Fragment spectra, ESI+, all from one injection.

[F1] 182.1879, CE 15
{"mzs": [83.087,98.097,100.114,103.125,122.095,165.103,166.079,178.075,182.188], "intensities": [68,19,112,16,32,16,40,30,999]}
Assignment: Ion formula probably C12H24N+. This scan alone may not settle the call. Eluted at 5.7 min.

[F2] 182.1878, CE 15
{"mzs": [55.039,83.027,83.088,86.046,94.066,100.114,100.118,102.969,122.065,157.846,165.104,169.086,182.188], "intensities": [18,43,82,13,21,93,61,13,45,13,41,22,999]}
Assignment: Ion formula probably C12H24N+. This scan alone may not settle the call. Eluted at 5.7 min.

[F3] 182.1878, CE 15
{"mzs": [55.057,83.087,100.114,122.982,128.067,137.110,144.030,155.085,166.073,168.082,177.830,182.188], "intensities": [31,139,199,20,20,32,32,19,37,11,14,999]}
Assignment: Ion formula probably C12H24N+. This scan alone may not settle the call. Eluted at 5.7 min.

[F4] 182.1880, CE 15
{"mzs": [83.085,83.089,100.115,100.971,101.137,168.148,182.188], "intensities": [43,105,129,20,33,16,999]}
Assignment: The ion is C12H24N+. This scan alone may not settle the call. Eluted at 5.8 min.

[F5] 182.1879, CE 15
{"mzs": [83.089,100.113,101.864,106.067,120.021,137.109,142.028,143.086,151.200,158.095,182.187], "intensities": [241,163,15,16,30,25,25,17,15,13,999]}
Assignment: Ion formula probably C12H24N+. This scan alone may not settle the call. Eluted at 5.8 min.

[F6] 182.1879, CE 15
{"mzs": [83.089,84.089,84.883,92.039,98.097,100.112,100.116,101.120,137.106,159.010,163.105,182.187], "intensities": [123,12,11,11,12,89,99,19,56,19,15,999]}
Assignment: Ion formula probably C12H24N+. This scan alone may not settle the call. Eluted at 5.8 min.

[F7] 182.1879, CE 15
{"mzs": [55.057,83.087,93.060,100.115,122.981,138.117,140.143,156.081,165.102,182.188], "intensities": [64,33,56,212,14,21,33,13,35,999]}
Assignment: The ion is C12H24N+. This scan alone may not settle the call. Eluted at 5.8 min.

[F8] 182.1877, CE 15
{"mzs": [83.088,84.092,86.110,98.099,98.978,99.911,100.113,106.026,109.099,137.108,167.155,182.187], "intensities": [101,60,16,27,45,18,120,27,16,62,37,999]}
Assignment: Ion formula probably C12H24N+. This scan alone may not settle the call. Eluted at 5.8 min.

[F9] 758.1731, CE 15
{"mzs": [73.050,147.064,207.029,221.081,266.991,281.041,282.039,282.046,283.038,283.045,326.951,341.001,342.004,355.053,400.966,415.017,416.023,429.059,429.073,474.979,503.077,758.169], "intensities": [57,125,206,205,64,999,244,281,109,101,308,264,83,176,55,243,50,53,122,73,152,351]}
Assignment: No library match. Formula: undetermined. Eluted at 5.9 min.

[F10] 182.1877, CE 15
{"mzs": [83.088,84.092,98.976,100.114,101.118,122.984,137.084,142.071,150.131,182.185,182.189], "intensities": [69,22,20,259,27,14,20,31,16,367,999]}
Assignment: Ion formula probably C12H24N+. This scan alone may not settle the call. Eluted at 5.9 min.

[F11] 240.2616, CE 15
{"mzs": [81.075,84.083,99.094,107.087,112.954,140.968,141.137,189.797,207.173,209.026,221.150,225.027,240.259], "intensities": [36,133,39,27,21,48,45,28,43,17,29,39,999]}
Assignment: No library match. Formula: undetermined. Eluted at 5.9 min.

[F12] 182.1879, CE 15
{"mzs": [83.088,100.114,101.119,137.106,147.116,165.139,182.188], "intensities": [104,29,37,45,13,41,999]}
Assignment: Ion formula probably C12H24N+. This scan alone may not settle the call. Eluted at 5.9 min.

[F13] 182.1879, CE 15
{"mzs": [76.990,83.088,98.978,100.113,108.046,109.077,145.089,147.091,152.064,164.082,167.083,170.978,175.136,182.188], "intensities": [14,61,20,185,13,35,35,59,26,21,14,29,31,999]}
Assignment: Ion formula probably C12H24N+. This scan alone may not settle the call. Eluted at 5.9 min.

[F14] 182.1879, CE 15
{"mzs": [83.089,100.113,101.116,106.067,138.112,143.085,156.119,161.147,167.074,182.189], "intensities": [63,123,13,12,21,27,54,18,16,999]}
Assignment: Ion formula probably C12H24N+. This scan alone may not settle the call. Eluted at 5.9 min.

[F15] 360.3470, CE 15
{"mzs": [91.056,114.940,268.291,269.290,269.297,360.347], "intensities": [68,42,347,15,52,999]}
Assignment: Ion formula probably C21H46NO3+. The call may need more than this one scan. Eluted at 5.9 min.

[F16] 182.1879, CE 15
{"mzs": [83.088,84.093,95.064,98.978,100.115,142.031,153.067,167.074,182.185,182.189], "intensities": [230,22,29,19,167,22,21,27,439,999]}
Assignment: Ion formula probably C12H24N+. This scan alone may not settle the call. Eluted at 6.0 min.

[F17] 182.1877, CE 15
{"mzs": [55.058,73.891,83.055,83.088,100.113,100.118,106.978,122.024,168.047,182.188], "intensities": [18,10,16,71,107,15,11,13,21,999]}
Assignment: Ion formula probably C12H24N+. This scan alone may not settle the call. Eluted at 6.0 min.

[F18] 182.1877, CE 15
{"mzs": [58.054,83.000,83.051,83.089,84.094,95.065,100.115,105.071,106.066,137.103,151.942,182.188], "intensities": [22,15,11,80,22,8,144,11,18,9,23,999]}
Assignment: Ion formula probably C12H24N+. This scan alone may not settle the call. Eluted at 6.0 min.

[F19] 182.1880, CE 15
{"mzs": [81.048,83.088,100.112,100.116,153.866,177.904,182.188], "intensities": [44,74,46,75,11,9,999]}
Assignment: Ion formula probably C12H24N+. This scan alone may not settle the call. Eluted at 6.0 min.

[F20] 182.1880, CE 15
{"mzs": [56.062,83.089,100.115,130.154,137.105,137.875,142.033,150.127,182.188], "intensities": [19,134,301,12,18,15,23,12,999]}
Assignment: Ion formula probably C12H24N+. This scan alone may not settle the call. Eluted at 6.0 min.

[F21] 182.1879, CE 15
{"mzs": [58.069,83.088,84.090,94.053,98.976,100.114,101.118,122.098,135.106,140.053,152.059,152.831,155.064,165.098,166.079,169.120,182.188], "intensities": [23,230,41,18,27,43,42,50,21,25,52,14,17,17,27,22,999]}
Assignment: Ion formula probably C12H24N+. This scan alone may not settle the call. Eluted at 6.1 min.

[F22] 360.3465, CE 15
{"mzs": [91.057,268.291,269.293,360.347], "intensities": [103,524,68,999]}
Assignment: Ion formula probably C21H46NO3+. The call may need more than this one scan. Eluted at 6.1 min.

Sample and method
Instrument: Waters SYNAPT G2-S
